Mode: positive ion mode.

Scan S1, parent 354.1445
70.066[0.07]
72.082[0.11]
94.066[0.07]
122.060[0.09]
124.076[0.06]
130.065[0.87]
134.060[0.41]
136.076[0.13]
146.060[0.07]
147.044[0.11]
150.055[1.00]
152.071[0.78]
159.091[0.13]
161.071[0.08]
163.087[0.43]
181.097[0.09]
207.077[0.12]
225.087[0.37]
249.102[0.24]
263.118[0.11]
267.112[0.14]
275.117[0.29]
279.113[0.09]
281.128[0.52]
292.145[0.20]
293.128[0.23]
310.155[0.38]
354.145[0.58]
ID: C19H20N3O4+; most likely C19H19N3O4 as [M+H]+. No structure assigned. Estimated probability 0.87. Collision energy 27.5.
Annotated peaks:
  354.145 = C19H20N3O4+ (precursor)
  310.155 = C18H20N3O2+ (loss of CO2)
  293.128 = C18H17N2O2+ (loss of CH3NO2)
  292.145 = C18H18N3O+ (loss of CH2O3)
  281.128 = C17H17N2O2+ (loss of C2H3NO2)
  279.113 = C17H15N2O2+ (loss of C2H5NO2)
  275.117 = C18H15N2O+ (loss of CH5NO3)
  267.112 = C16H15N2O2+ (loss of C3H5NO2)
  263.118 = C17H15N2O+ (loss of C2H5NO3)
  249.102 = C16H13N2O+
  225.087 = C10H13N2O4+
  207.077 = C10H11N2O3+
  181.097 = C9H13N2O2+
  163.087 = C9H11N2O+
  161.071 = C9H9N2O+
  159.091 = C10H11N2+
  152.071 = C8H10NO2+
  150.055 = C8H8NO2+
  147.044 = C9H7O2+
  146.060 = C9H8NO+
  136.076 = C8H10NO+
  134.060 = C8H8NO+
  130.065 = C9H8N+
  124.076 = C7H10NO+
  122.060 = C7H8NO+
  94.066 = C6H8N+
  72.082 = C4H10N+
  70.066 = C4H8N+
Candidates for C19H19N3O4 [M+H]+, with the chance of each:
  Cc1ncc(CO)c(C2NC(C(=O)O)Cc3c2[nH]c2ccccc32)c1O: 0.46
  Cc1ncc(CO)c(C=NC(Cc2c[nH]c3ccccc23)C(=O)O)c1O: 0.09
  O=C(O)C1=CC(=CC=NC(Cc2c[nH]c3ccccc23)C(=O)O)CCN1: 0.03
  other: 0.42

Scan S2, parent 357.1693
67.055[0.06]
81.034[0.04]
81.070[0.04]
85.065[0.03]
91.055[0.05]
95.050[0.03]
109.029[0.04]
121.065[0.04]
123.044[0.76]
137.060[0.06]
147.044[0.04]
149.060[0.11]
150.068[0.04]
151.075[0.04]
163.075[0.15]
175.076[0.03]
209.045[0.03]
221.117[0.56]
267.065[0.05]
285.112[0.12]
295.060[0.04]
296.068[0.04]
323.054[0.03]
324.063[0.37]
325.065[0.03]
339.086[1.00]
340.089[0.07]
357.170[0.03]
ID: C21H25O5+; most likely C21H24O5 as [M+H]+. No structure assigned. Estimated probability 0.86. Collision energy 27.5.
Annotated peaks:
  357.170 = C21H25O5+ (precursor)
  285.112 = C17H17O4+ (loss of C4H8O)
  221.117 = C13H17O3+
  163.075 = C10H11O2+
  149.060 = C9H9O2+
  137.060 = C8H9O2+
  123.044 = C7H7O2+
  121.065 = C8H9O+
  91.055 = C7H7+
  67.055 = C5H7+
Candidates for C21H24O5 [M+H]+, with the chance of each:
  Glyasperin C, COc1c(CC=C(C)C)c(O)cc2c1CC(c1ccc(O)cc1O)CO2: 0.47
  COc1cc(O)c2c(c1CC=C(C)C)OC(c1ccc(O)cc1O)CC2: 0.06
  COc1c(CC=C(C)C)c(O)cc2c1CCC(c1ccc(O)cc1O)O2: 0.05
  Licorisoflavan I, COc1c2c(cc3c1CCC(C)(C)O3)OCC(c1ccc(O)cc1O)C2: 0.04
  other: 0.38

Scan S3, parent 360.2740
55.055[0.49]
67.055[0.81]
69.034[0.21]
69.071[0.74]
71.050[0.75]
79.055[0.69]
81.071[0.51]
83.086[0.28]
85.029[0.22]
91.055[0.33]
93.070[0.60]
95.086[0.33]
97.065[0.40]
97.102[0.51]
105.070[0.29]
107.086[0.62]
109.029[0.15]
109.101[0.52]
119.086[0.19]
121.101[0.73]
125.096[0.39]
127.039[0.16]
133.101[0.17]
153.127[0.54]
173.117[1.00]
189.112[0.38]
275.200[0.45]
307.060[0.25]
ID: C19H38NO5+; most likely C19H34O5 as [M+NH4]+. No structure assigned. Estimated probability 0.81. Collision energy 27.5.
Annotated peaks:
  275.200 = C18H27O2+ (loss of CH11NO3)
  189.112 = C9H17O4+
  173.117 = C9H17O3+
  153.127 = C10H17O+
  133.101 = C10H13+
  127.039 = C6H7O3+
  125.096 = C8H13O+
  121.101 = C9H13+
  119.086 = C9H11+
  109.101 = C8H13+
  109.029 = C6H5O2+
  107.086 = C8H11+
  105.070 = C8H9+
  97.102 = C7H13+
  97.065 = C6H9O+
  95.086 = C7H11+
  93.070 = C7H9+
  91.055 = C7H7+
  85.029 = C4H5O2+
  83.086 = C6H11+
  81.071 = C6H9+
  79.055 = C6H7+
  71.050 = C4H7O+
  69.071 = C5H9+
  69.034 = C4H5O+
  67.055 = C5H7+
  55.055 = C4H7+

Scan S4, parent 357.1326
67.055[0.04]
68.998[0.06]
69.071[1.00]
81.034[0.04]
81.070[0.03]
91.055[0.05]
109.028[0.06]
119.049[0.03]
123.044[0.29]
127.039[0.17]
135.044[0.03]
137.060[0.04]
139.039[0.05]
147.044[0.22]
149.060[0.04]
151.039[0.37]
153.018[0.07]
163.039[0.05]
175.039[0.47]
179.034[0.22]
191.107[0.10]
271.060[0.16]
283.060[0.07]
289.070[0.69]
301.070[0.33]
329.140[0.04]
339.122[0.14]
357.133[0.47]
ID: Tentatively CC(C)=CCc1cc(C2COc3cc(O)cc(O)c3C2=O)cc(O)c1O or a related isomer (C20H20O6, [M+H]+). Estimated probability 0.51. Collision energy 27.5.
Annotated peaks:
  357.133 = C20H21O6+ (precursor)
  339.122 = C20H19O5+ (loss of H2O)
  301.070 = C16H13O6+ (loss of C4H8)
  289.070 = C15H13O6+ (loss of C5H8)
  283.060 = C16H11O5+ (loss of C4H10O)
  271.060 = C15H11O5+ (loss of C5H10O)
  191.107 = C12H15O2+
  179.034 = C9H7O4+
  175.039 = C10H7O3+
  163.039 = C9H7O3+
  153.018 = C7H5O4+
  151.039 = C8H7O3+
  149.060 = C9H9O2+
  147.044 = C9H7O2+
  139.039 = C7H7O3+
  127.039 = C6H7O3+
  123.044 = C7H7O2+
  109.028 = C6H5O2+
  91.055 = C7H7+
  69.071 = C5H9+
  68.998 = C3HO2+
  67.055 = C5H7+
Candidates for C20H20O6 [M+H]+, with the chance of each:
  CC(C)=CCc1cc(C2COc3cc(O)cc(O)c3C2=O)cc(O)c1O: 0.22
  Licoisoflavone A, CC(C)=CCc1c(O)ccc(C2COc3cc(O)cc(O)c3C2=O)c1O: 0.11
  CC(C)=CCc1cc(C2COc3cc(O)cc(O)c3C2=O)c(O)cc1O (in silico): 0.04
  other: 0.63

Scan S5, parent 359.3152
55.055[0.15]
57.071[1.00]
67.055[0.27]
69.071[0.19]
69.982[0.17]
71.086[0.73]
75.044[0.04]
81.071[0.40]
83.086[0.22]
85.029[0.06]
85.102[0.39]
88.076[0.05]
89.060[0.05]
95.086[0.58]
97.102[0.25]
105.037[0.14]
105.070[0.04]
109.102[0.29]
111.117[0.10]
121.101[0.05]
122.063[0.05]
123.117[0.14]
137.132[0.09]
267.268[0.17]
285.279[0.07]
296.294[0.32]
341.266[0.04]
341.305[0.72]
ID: Probably MG 18:0, C21H42O4, as [M+H]+. Estimated probability 0.74. Collision energy 27.5.
Annotated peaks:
  341.305 = C21H41O3+ (loss of H2O)
  285.279 = C18H37O2+ (loss of C3H6O2)
  267.268 = C18H35O+ (loss of C3H8O3)
  137.132 = C10H17+
  123.117 = C9H15+
  121.101 = C9H13+
  111.117 = C8H15+
  109.102 = C8H13+
  105.070 = C8H9+
  97.102 = C7H13+
  95.086 = C7H11+
  85.102 = C6H13+
  85.029 = C4H5O2+
  83.086 = C6H11+
  81.071 = C6H9+
  75.044 = C3H7O2+
  71.086 = C5H11+
  69.071 = C5H9+
  67.055 = C5H7+
  57.071 = C4H9+
  55.055 = C4H7+

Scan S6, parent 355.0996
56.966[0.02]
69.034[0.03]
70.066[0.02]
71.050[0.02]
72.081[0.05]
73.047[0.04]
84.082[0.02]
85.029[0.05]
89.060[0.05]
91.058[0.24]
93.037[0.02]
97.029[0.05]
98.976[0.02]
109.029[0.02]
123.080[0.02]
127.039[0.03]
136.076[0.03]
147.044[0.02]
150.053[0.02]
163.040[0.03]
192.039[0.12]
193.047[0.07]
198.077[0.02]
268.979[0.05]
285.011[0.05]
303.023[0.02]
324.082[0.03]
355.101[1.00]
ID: Best ion formula, uncertain: C14H20NaO9+. Estimated probability 0.59. Collision energy 27.5.
Annotated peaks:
  355.101 = C14H20NaO9+ (precursor)
  324.082 = C13H17NaO8+•
  193.047 = C8H10NaO4+
  192.039 = C8H9NaO4+•
  163.040 = C9H7O3+
  147.044 = C9H7O2+
  127.039 = C6H7O3+
  123.080 = C8H11O+
  109.029 = C6H5O2+
  97.029 = C5H5O2+
  89.060 = C4H9O2+
  85.029 = C4H5O2+
  71.050 = C4H7O+
  69.034 = C4H5O+

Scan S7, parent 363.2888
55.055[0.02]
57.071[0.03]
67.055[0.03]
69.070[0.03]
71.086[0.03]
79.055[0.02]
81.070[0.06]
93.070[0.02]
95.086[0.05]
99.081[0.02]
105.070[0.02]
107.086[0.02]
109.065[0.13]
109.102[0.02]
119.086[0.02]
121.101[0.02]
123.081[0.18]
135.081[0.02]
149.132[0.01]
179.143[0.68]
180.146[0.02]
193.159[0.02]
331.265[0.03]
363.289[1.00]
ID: Tentatively methyl 11-(3,4-dimethyl-5-pentylfuran-2-yl)undec-10-enoate, CCCCCc1oc(C=CCCCCCCCCC(=O)OC)c(C)c1C or a related isomer (C23H38O3, [M+H]+). Class: Fatty Acyls. Estimated probability 0.58. Collision energy 27.5.
Annotated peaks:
  363.289 = C23H39O3+ (precursor)
  179.143 = C12H19O+
  123.081 = C8H11O+
  109.065 = C7H9O+
  95.086 = C7H11+
  81.070 = C6H9+
  57.071 = C4H9+
Candidates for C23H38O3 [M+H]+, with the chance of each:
  methyl 11-(3,4-dimethyl-5-pentylfuran-2-yl)undec-10-enoate, CCCCCc1oc(C=CCCCCCCCCC(=O)OC)c(C)c1C: 0.58
  other: 0.42

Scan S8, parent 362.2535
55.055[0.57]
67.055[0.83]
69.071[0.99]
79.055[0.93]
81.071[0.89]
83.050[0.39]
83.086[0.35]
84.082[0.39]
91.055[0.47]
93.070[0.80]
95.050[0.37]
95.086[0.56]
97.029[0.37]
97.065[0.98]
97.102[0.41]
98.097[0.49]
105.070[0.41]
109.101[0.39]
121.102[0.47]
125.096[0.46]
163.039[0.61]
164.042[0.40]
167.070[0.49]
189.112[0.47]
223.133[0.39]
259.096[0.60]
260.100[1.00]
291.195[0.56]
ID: Best ion formula, uncertain: C18H36NO6+. Estimated probability 0.60. Collision energy 27.5.
Annotated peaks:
  291.195 = C18H27O3+ (loss of H9NO3)
  189.112 = C9H17O4+
  167.070 = C9H11O3+
  163.039 = C9H7O3+
  125.096 = C8H13O+
  121.102 = C9H13+
  109.101 = C8H13+
  105.070 = C8H9+
  97.102 = C7H13+
  97.065 = C6H9O+
  97.029 = C5H5O2+
  95.086 = C7H11+
  95.050 = C6H7O+
  93.070 = C7H9+
  91.055 = C7H7+
  83.086 = C6H11+
  83.050 = C5H7O+
  81.071 = C6H9+
  79.055 = C6H7+
  69.071 = C5H9+
  67.055 = C5H7+
  55.055 = C4H7+

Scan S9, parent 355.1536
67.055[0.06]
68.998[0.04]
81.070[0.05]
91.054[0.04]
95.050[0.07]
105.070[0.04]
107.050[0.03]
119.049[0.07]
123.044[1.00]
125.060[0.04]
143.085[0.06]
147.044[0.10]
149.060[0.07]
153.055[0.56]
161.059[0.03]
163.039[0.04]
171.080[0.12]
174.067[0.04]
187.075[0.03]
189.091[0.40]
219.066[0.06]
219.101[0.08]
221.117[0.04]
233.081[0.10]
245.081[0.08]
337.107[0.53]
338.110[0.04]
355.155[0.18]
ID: C21H23O5+; most likely C21H22O5 as [M+H]+. No structure assigned. Estimated probability 0.80. Collision energy 27.5.
Annotated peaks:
  355.155 = C21H23O5+ (precursor)
  245.081 = C14H13O4+
  233.081 = C13H13O4+
  219.101 = C13H15O3+
  219.066 = C12H11O4+
  189.091 = C12H13O2+
  171.080 = C12H11O+
  163.039 = C9H7O3+
  153.055 = C8H9O3+
  149.060 = C9H9O2+
  147.044 = C9H7O2+
  143.085 = C11H11+
  123.044 = C7H7O2+
  119.049 = C8H7O+
  95.050 = C6H7O+
  81.070 = C6H9+
  68.998 = C3HO2+
  67.055 = C5H7+
Candidates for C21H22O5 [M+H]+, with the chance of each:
  Neorauflavane, COc1c2c(cc3c1CC(c1ccc(O)cc1O)CO3)OC(C)(C)C=C2: 0.14
  COc1ccc(C2COc3c(ccc4c3C=CC(C)(C)O4)C2)c(O)c1O: 0.13
  3'-Methoxyglabradin, COc1c(O)ccc(C2COc3c(ccc4c3C=CC(C)(C)O4)C2)c1O: 0.10
  other: 0.63

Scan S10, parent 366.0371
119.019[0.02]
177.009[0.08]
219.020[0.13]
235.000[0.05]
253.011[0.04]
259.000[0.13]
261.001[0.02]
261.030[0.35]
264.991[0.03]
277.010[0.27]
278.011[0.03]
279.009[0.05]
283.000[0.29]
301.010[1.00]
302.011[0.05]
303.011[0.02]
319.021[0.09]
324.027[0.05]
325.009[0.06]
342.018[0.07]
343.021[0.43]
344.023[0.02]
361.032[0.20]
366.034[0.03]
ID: Reads as metal adduct ion. Estimated probability 0.53. Collision energy 27.5.

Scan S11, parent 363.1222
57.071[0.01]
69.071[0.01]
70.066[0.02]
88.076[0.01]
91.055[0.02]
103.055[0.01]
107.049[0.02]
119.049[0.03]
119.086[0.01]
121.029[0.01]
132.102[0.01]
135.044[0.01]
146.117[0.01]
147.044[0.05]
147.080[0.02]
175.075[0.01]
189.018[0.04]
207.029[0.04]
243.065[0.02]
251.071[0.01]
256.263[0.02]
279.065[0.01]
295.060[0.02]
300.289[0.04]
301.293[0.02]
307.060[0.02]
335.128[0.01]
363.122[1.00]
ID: Mass differences fit CO to 335.128, C4H8 to 307.060, C5H8 to 295.060. Small ions: 146.117 C7H16NO2+, 132.102 C6H14NO2+, 119.086 C9H11+, 107.049 C7H7O+, 103.055 C8H7+, 91.055 C7H7+, 88.076 C4H10NO+. Often a marker: 91.055 (benzyl or tropylium); isomers are possible. Collision energy 27.5.

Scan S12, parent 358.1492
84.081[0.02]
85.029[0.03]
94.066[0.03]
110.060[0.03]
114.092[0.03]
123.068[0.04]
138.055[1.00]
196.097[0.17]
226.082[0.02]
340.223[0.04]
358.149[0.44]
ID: Mass differences fit C6H10O5 to 196.097. Small ions: 138.055 C7H8NO2+. Candidate ion formulas, none certain: C16H24NO8+ 0.80. Collision energy 27.5.

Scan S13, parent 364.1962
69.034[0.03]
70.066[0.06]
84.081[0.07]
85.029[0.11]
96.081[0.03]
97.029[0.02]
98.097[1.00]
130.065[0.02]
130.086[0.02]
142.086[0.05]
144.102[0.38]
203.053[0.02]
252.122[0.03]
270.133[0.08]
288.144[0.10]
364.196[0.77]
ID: Candidate ion formulas, none certain: C16H30NO8+ 0.83. If C16H30NO8+: assigned ions: 288.144 C13H22NO6+, 270.133 C13H20NO5+, 85.029 C4H5O2+. Collision energy 27.5.

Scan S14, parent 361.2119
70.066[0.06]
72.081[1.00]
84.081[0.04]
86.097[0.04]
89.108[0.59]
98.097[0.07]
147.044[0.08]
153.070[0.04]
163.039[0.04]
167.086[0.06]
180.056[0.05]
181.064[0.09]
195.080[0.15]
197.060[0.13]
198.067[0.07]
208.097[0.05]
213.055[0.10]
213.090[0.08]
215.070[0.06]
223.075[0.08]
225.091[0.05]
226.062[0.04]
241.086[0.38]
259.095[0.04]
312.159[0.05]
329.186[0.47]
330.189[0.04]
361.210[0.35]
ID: Best ion formula, uncertain: C20H29N2O4+. Estimated probability 0.80. Collision energy 27.5.
Annotated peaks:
  361.210 = C20H29N2O4+ (precursor)
  329.186 = C19H25N2O3+ (loss of CH4O)
  312.159 = C19H22NO3+ (loss of CH7NO)
  215.070 = C13H11O3+
  213.090 = C14H13O2+
  208.097 = C11H14NO3+
  197.060 = C13H9O2+
  195.080 = C14H11O+
  181.064 = C13H9O+
  167.086 = C13H11+
  163.039 = C9H7O3+
  147.044 = C9H7O2+
  98.097 = C6H12N+
  89.108 = C4H13N2+
  84.081 = C5H10N+
  72.081 = C4H10N+
  70.066 = C4H8N+

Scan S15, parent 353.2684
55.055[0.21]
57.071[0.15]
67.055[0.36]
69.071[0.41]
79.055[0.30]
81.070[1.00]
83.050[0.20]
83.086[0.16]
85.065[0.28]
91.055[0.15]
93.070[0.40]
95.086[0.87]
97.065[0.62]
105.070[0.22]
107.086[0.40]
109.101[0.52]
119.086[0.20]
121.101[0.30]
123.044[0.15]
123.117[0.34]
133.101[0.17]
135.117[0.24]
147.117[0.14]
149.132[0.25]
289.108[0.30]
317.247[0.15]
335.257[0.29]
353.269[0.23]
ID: A weak lead: MG 18:3, C21H36O4, [M+H]+. Estimated probability 0.54. Collision energy 27.5.
Annotated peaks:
  353.269 = C21H37O4+ (precursor)
  335.257 = C21H35O3+ (loss of H2O)
  317.247 = C21H33O2+ (loss of 2 H2O)
  149.132 = C11H17+
  147.117 = C11H15+
  135.117 = C10H15+
  133.101 = C10H13+
  123.117 = C9H15+
  123.044 = C7H7O2+
  121.101 = C9H13+
  119.086 = C9H11+
  109.101 = C8H13+
  107.086 = C8H11+
  105.070 = C8H9+
  97.065 = C6H9O+
  95.086 = C7H11+
  93.070 = C7H9+
  91.055 = C7H7+
  85.065 = C5H9O+
  83.086 = C6H11+
  83.050 = C5H7O+
  81.070 = C6H9+
  79.055 = C6H7+
  69.071 = C5H9+
  67.055 = C5H7+
  57.071 = C4H9+
  55.055 = C4H7+

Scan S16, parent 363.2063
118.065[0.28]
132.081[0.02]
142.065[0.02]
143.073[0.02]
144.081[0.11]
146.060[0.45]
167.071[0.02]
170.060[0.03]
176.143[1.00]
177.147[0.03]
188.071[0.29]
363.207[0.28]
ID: Best ion formula, uncertain: C23H27N2O2+. Estimated probability 0.83. Collision energy 27.5.
Annotated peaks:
  363.207 = C23H27N2O2+ (precursor)
  188.071 = C11H10NO2+
  176.143 = C12H18N+
  146.060 = C9H8NO+
  144.081 = C10H10N+
  118.065 = C8H8N+

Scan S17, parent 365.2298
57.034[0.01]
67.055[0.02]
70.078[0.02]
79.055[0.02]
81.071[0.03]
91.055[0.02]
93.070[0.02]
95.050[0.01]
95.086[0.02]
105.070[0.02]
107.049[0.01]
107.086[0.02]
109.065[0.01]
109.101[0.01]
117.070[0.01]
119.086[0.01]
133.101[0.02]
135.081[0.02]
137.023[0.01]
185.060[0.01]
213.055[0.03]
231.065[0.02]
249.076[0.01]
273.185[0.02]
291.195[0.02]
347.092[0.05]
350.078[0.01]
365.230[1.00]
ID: Small ions: 135.081 C9H11O+, 133.101 C10H13+, 119.086 C9H11+, 117.070 C9H9+, 109.101 C8H13+, 109.065 C7H9O+, 107.086 C8H11+, 107.049 C7H7O+, 105.070 C8H9+, 95.086 C7H11+, 95.050 C6H7O+, 93.070 C7H9+, 91.055 C7H7+, 79.055 C6H7+. Often a marker: 91.055 (benzyl or tropylium); isomers are possible. Collision energy 27.5.

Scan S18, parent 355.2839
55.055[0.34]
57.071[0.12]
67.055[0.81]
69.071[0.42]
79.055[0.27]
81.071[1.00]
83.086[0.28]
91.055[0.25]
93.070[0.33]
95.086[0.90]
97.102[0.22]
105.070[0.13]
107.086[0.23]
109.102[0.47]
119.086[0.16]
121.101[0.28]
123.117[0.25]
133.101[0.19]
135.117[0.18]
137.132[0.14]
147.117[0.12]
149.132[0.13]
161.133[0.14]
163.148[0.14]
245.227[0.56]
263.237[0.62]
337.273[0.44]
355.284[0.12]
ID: C21H39O4+; most likely C21H38O4 as [M+H]+. No structure assigned. Estimated probability 0.97. Collision energy 27.5.
Annotated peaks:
  355.284 = C21H39O4+ (precursor)
  337.273 = C21H37O3+ (loss of H2O)
  263.237 = C18H31O+ (loss of C3H8O3)
  245.227 = C18H29+
  163.148 = C12H19+
  161.133 = C12H17+
  149.132 = C11H17+
  147.117 = C11H15+
  137.132 = C10H17+
  135.117 = C10H15+
  133.101 = C10H13+
  123.117 = C9H15+
  121.101 = C9H13+
  119.086 = C9H11+
  109.102 = C8H13+
  107.086 = C8H11+
  105.070 = C8H9+
  97.102 = C7H13+
  95.086 = C7H11+
  93.070 = C7H9+
  91.055 = C7H7+
  83.086 = C6H11+
  81.071 = C6H9+
  79.055 = C6H7+
  69.071 = C5H9+
  67.055 = C5H7+
  57.071 = C4H9+
  55.055 = C4H7+

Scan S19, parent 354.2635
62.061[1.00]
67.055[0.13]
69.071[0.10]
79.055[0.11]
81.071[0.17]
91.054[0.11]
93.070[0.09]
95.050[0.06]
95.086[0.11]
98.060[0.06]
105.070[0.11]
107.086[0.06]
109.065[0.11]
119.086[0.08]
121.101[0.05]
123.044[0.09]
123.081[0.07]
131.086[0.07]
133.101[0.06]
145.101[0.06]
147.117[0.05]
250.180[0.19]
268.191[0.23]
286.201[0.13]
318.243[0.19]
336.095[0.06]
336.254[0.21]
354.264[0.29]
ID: C20H36NO4+; most likely C20H35NO4 as [M+H]+. No structure assigned. Estimated probability 0.77. Collision energy 27.5.
Annotated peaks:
  354.264 = C20H36NO4+ (precursor)
  336.254 = C20H34NO3+ (loss of H2O)
  318.243 = C20H32NO2+ (loss of 2 H2O)
  286.201 = C15H28NO4+ (loss of C5H8)
  268.191 = C15H26NO3+ (loss of C5H10O)
  250.180 = C15H24NO2+
  147.117 = C11H15+
  145.101 = C11H13+
  133.101 = C10H13+
  131.086 = C10H11+
  123.081 = C8H11O+
  123.044 = C7H7O2+
  121.101 = C9H13+
  119.086 = C9H11+
  109.065 = C7H9O+
  107.086 = C8H11+
  105.070 = C8H9+
  98.060 = C5H8NO+
  95.086 = C7H11+
  95.050 = C6H7O+
  93.070 = C7H9+
  91.054 = C7H7+
  81.071 = C6H9+
  79.055 = C6H7+
  69.071 = C5H9+
  67.055 = C5H7+
  62.061 = C2H8NO+

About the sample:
Species named by the depositors: Ormosia hosiei
MS platform: Q Exactive
Title: Reference metabolome of Ormosia hosiei, several tissues, redundant spectra removed
